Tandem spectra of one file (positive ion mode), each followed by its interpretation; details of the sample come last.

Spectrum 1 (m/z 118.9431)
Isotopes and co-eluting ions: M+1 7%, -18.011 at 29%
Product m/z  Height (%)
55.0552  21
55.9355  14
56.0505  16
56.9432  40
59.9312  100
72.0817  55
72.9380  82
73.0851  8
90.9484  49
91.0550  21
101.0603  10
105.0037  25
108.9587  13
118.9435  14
Reads as inorganic or metal-containing ion. Retention time: 1.7 min. CE 60.

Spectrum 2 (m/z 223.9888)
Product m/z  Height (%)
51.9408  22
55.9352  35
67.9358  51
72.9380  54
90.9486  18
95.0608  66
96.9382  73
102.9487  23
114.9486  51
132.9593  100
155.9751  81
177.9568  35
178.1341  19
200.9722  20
Reads as inorganic or metal-containing ion. Retention time: 1.8 min. CE 60.

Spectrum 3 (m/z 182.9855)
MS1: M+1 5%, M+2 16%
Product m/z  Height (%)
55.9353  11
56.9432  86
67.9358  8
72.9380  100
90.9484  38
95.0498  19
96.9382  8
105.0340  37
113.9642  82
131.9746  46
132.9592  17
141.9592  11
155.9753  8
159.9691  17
Reads as inorganic or metal-containing ion. Retention time: 1.8 min. CE 60.

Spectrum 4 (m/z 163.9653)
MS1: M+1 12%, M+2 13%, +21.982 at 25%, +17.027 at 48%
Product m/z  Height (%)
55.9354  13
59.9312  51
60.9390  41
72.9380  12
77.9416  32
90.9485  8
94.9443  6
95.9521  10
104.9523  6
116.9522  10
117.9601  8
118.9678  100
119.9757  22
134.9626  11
Reads as inorganic or metal-containing ion. Retention time: 1.8 min. CE 60.

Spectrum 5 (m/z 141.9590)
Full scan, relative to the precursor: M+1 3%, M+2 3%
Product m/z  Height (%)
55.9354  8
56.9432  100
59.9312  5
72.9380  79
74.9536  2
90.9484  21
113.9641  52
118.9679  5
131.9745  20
Reads as inorganic or metal-containing ion. Retention time: 1.8 min. CE 60.

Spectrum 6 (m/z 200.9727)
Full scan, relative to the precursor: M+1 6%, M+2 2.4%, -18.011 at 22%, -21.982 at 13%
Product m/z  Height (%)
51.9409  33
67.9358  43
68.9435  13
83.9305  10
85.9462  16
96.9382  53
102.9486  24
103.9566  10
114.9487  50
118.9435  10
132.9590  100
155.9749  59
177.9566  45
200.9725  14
Reads as inorganic or metal-containing ion. Retention time: 1.9 min. CE 60.

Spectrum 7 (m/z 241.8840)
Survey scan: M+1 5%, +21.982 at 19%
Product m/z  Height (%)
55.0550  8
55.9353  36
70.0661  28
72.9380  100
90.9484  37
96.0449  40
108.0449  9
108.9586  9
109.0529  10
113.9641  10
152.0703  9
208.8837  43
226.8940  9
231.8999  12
Reads as inorganic or metal-containing ion. Retention time: 1.9 min. CE 60.

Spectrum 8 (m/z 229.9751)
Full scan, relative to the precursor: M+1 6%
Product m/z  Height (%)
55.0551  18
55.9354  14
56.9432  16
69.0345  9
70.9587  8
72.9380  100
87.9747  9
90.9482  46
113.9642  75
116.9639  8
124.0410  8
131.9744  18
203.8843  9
Reads as inorganic or metal-containing ion. Retention time: 1.9 min. CE 60.

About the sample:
Organism or sample type: Rattus norvegicus
Mass spectrometer: Thermo Q Exactive Orbitrap
Health: healthy control
Treatment: normal saline (control)
Material: feces
Sample: concentration: 0.90%; sample source: normal saline; chromatography: Reversed phase; ACQUITY UPLC HSS T3 (100 x 2.1mm, 1.8um)
Title: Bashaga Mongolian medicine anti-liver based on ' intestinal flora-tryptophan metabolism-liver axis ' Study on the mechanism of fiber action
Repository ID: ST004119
